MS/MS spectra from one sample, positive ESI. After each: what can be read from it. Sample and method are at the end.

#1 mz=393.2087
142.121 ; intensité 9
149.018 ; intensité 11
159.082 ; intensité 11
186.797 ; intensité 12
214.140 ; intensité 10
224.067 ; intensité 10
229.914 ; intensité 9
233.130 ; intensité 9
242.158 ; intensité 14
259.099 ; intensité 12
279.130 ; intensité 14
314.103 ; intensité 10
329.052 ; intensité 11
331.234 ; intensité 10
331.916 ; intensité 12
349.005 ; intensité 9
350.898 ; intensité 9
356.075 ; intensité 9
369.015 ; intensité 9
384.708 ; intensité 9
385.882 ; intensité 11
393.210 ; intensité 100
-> Tentative composition C16H34NaO9+. This ion alone may not settle the call. RT = 139 s

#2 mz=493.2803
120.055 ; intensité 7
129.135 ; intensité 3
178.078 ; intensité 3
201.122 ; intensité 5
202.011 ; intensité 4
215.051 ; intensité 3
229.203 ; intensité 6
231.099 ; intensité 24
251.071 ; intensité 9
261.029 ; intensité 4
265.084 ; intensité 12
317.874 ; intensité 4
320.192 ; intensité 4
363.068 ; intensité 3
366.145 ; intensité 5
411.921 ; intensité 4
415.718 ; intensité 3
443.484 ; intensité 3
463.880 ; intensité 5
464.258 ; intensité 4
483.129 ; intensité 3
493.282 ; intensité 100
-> [M+H]+ of C28H36N4O4; a weak lead is O=C1C2c3cc(ccc3OC2c2ccc(O)cc2)C2CC(O)=NCCCN1CCCCNCCCN2 or something close to it. This scan alone may not settle the call. Confidence 0.51. RT = 147 s.
Assigned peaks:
  120.055 = C6H6N3+
  201.122 = C9H17N2O3+
  251.071 = C16H11O3+
  265.084 = C17H13O3+
  366.145 = C20H20N3O4+
  493.282 = C28H37N4O4+ (precursor)
Structure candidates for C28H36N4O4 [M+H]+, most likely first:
  O=C1C2c3cc(ccc3OC2c2ccc(O)cc2)C2CC(O)=NCCCN1CCCCNCCCN2, p=34%
  O=C1CC2NCCCNCCCCN(CCCN1)C(=O)C1c3c(cccc32)OC1c1ccc(O)cc1, p=10%
  O=C1CC2NCCCNCCCCN(CCCN1)C(=O)C=Cc1ccc(O)c(c1)Oc1ccc2cc1, p=5%
  other, p=51%

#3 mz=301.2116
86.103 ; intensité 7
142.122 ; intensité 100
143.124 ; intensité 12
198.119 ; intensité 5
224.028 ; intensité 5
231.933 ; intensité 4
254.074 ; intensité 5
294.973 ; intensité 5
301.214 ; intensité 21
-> Ion C15H29N2O4+, likely [M+H]+ of C15H28N2O4; structure open. This scan alone may not settle the call. Confidence 0.77. RT = 147 s.
Assigned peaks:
  142.122 = C8H16NO+
  301.214 = C15H29N2O4+ (precursor)

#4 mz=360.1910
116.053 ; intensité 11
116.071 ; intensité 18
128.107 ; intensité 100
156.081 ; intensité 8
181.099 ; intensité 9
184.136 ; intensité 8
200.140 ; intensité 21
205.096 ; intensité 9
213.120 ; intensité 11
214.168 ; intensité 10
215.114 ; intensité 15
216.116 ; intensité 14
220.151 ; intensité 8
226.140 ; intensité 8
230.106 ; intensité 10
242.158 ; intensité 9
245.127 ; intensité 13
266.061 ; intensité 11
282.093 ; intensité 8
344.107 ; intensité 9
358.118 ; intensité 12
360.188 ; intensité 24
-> Tentative composition C19H26N3O4+. This scan alone may not settle the call. Confidence 0.74. RT = 147 s.
Assigned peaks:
  116.071 = C5H10NO2+
  128.107 = C7H14NO+
  156.081 = C11H10N+
  181.099 = C14H13+
  205.096 = C11H13N2O2+
  245.127 = C14H17N2O2+
  360.188 = C19H26N3O4+ (precursor)
Structure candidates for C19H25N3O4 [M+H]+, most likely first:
  Phe-Pro-Pro, NC(Cc1ccccc1)C(=O)N1CCCC1C(=O)N1CCCC1C(=O)O, p=25%
  Pro-Phe-Pro, O=C(NC(Cc1ccccc1)C(=O)N1CCCC1C(=O)O)C1CCCN1, p=6%
  other, p=69%

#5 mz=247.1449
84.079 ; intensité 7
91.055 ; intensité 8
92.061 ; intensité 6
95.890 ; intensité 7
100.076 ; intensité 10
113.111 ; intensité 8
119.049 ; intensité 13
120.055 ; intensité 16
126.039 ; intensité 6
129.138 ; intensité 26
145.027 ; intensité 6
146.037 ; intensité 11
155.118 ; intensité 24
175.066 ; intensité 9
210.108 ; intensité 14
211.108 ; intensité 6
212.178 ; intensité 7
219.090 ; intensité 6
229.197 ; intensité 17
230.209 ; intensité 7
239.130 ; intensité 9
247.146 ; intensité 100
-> Low-mass fragments fit 100.076 C5H10NO+, 91.055 C7H7+, 84.079 C5H10N+. Often a marker: 91.055 (benzyl or tropylium), 84.079 (lysine or pipecolate immonium); isomers are possible. RT = 149 s

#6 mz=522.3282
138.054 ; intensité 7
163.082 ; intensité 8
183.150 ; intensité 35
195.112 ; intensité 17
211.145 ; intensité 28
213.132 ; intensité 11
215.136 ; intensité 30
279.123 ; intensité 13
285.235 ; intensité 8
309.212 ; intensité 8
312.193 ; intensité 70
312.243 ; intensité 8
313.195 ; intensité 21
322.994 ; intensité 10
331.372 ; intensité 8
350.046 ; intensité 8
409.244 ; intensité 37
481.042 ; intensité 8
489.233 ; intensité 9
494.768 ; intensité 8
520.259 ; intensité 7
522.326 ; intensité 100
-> Ion C26H44N5O6+, likely [M+H]+ of C26H43N5O6; structure open. This scan alone may not settle the call. Confidence 0.91. RT = 149 s.
Assigned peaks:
  138.054 = C7H8NO2+
  163.082 = C4H11N4O3+
  183.150 = C10H19N2O+
  195.112 = C10H15N2O2+
  213.132 = C9H17N4O2+
  309.212 = C12H29N4O5+
  312.243 = C20H30N3+
  522.326 = C26H44N5O6+ (precursor)
Structure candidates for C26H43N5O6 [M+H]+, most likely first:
  CCC(C)C(N)C(=O)N1CCCC1C(=O)N1CCCC1C(=O)N1CCCC1C(=O)NC(C(=O)O)C(C)C (in silico), p=8%
  CC(C)CC(N)C(=O)N1CCCC1C(=O)N1CCCC1C(=O)N1CCCC1C(=O)NC(C(=O)O)C(C)C (in silico), p=7%
  other, p=85%

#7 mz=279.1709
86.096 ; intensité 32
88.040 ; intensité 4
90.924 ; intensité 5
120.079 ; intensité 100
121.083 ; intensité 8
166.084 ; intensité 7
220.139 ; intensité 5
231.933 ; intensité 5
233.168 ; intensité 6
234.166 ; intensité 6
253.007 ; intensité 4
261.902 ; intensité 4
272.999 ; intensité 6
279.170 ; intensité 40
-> Ion C15H23N2O3+, likely [M+H]+ of C15H22N2O3; structure open. Likely class: Carboxylic acids and derivatives. This scan alone may not settle the call. Confidence 0.90. RT = 151 s.
Assigned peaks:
  86.096 = C5H12N+
  88.040 = C3H6NO2+
  120.079 = C8H10N+
  279.170 = C15H23N2O3+ (precursor)
Structure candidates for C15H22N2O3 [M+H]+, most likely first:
  H-Leu-Phe-OH, CC(C)CC(N)C(=O)NC(Cc1ccccc1)C(=O)O, p=19%
  H-Ile-Phe, CCC(C)C(N)C(=O)NC(Cc1ccccc1)C(=O)O, p=5%
  other, p=76%

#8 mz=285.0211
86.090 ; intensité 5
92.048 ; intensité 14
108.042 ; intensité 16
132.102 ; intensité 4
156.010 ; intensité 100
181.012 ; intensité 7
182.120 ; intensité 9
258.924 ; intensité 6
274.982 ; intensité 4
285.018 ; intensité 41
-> [M+H]+ of C10H9ClN4O2S; best candidate, uncertain: Sulfachloropyridazine, Nc1ccc(S(=O)(=O)Nc2ccc(Cl)nn2)cc1. This scan alone may not settle the call. Confidence 0.53. RT = 152 s.
Assigned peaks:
  92.048 = C6H6N+
  156.010 = C6H6NO2S+
  285.018 = C10H10ClN4O2S+ (precursor)
Structure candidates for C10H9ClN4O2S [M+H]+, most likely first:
  Sulfachloropyridazine, Nc1ccc(S(=O)(=O)Nc2ccc(Cl)nn2)cc1, p=53%
  Sulfaclozine, Nc1ccc(S(=O)(=O)Nc2cncc(Cl)n2)cc1, p=33%
  sulfachlorpyrazine, Nc1ccc(S(=O)(=O)Nc2cnc(Cl)cn2)cc1, p=3%
  other, p=11%

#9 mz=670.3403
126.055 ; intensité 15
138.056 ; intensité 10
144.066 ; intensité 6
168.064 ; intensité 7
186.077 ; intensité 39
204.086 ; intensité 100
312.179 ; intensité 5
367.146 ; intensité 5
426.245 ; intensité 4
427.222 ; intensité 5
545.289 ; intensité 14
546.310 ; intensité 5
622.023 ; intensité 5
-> Low-mass fragments fit 144.066 C6H10NO3+, 138.056 C7H8NO2+, 126.055 C6H8NO2+. RT = 159 s

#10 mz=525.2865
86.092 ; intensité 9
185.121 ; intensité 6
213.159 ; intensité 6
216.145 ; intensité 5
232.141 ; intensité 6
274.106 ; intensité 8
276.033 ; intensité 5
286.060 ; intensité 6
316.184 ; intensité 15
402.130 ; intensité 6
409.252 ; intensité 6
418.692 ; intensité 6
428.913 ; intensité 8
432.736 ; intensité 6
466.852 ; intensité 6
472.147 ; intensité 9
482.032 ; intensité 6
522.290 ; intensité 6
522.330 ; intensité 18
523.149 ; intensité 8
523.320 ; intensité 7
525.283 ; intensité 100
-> Tentative composition C22H46NaO12+. This ion alone may not settle the call. RT = 159 s

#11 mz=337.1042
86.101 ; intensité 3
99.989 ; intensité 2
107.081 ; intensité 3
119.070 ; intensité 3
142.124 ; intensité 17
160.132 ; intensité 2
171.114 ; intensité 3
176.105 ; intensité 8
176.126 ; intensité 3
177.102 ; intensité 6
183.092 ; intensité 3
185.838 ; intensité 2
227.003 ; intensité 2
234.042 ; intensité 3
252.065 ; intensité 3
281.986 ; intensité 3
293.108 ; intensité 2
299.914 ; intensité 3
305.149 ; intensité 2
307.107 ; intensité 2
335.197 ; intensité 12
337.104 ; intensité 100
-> Composition C18H18NaO5+; not identified further. This ion alone may not settle the call. RT = 160 s

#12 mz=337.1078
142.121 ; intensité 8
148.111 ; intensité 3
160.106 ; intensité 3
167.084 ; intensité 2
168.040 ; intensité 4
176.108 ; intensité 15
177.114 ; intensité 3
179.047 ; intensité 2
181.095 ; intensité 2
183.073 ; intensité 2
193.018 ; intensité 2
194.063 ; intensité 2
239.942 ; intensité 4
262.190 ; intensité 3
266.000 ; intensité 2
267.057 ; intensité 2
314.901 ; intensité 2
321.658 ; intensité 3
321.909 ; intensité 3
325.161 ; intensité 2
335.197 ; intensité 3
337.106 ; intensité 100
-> Tentative composition C18H18NaO5+. This ion alone may not settle the call. RT = 161 s

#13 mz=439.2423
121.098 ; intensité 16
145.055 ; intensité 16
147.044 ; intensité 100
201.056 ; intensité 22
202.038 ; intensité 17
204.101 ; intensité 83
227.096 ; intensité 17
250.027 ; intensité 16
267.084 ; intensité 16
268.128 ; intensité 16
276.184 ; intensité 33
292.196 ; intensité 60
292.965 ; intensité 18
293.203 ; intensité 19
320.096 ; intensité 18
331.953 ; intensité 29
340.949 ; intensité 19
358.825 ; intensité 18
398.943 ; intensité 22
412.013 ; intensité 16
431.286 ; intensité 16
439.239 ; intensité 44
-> Formula candidates: C26H35N2O2S+ 0.08. RT = 163 s

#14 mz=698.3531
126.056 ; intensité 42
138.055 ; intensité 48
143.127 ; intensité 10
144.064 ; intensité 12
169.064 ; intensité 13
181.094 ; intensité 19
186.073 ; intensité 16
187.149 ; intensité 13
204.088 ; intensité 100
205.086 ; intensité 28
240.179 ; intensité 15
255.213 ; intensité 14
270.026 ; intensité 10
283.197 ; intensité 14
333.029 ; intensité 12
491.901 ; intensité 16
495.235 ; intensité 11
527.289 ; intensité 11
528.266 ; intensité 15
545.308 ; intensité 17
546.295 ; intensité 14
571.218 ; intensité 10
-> Tentative composition C38H52NO11+. RT = 167 s

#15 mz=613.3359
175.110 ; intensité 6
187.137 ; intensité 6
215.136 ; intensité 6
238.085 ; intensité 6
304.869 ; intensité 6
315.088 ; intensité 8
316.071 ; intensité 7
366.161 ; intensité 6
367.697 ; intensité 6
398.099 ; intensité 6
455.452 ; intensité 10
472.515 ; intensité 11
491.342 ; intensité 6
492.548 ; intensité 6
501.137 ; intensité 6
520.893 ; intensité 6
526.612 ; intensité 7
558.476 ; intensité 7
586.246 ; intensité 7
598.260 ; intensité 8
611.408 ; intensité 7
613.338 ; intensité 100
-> Tentative composition C26H54NaO14+. This ion alone may not settle the call. RT = 169 s

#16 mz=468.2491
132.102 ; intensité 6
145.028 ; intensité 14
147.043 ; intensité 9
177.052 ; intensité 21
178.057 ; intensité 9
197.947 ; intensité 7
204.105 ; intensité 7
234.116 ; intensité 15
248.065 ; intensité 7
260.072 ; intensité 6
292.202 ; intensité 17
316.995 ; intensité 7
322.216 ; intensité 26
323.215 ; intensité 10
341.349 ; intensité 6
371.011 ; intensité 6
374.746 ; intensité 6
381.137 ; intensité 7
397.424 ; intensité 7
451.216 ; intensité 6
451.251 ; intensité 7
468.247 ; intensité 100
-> Ion C26H34N3O5+, likely [M+H]+ of C26H33N3O5; structure open. RT = 170 s

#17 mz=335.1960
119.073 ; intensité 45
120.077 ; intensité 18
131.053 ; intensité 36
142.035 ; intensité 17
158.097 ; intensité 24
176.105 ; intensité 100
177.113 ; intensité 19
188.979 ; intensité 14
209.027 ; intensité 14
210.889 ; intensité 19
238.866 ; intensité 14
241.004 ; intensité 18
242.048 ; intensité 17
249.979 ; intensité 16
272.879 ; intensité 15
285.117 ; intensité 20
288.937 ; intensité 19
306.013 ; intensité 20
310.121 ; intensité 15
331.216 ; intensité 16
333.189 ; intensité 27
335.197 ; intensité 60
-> Tentative composition C18H27N2O4+. This scan alone may not settle the call. Some main peaks are unassigned, so the spectrum may be mixed. RT = 174 s

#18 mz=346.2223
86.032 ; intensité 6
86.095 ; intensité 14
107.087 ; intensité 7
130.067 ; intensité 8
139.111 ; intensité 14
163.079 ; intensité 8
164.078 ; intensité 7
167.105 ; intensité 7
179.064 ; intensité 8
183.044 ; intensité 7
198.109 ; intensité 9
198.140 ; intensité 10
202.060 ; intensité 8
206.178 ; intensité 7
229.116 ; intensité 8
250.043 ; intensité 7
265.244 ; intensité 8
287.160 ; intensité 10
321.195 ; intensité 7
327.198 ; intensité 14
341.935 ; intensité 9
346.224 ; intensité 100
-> Composition C17H32NO6+; not identified further. This scan alone may not settle the call. RT = 176 s

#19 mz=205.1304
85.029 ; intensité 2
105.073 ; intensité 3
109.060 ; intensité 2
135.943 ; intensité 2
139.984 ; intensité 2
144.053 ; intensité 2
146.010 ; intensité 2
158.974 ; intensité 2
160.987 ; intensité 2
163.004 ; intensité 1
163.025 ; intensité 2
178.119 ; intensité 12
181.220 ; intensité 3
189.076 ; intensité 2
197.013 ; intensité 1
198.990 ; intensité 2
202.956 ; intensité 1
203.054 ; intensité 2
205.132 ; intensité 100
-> Composition C10H18N2NaO+; not identified further. This scan alone may not settle the call. RT = 181 s

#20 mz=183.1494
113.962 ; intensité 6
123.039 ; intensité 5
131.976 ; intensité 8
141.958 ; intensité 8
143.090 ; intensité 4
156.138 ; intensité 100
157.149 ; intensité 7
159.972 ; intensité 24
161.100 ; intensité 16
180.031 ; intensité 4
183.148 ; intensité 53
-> Ion C10H19N2O+, likely [M+H]+ of C10H18N2O; structure open. Confidence 0.77. RT = 183 s.
Assigned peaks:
  156.138 = C9H18NO+ (loss of HCN)
  183.148 = C10H19N2O+ (precursor)

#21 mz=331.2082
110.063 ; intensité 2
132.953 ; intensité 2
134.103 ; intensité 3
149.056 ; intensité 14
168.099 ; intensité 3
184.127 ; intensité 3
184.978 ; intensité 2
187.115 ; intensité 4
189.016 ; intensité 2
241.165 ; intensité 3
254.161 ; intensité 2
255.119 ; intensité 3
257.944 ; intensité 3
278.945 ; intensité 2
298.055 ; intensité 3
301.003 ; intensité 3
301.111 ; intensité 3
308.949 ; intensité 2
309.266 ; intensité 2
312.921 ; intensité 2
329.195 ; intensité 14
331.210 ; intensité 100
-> Not annotated. RT = 188 s

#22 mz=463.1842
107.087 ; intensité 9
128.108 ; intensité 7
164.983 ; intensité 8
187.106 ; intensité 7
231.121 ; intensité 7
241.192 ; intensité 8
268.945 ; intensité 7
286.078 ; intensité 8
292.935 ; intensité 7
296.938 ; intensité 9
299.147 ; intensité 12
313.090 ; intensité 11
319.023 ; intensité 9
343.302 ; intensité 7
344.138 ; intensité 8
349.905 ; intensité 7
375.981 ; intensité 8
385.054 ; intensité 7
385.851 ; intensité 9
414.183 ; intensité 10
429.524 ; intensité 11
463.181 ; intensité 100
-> Tentative composition C24H28N2NaO6+. This scan alone may not settle the call. RT = 202 s

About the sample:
Sample origin: Homo sapiens
Acquired on: impact
Run details: material: feces; method: C18 reverse phase, ESI positive, Maxis Impact HD; extract: ethanol-water (9:1); clinical group: healthy; time: day 6
Title: Malawi Legume Study
Accession: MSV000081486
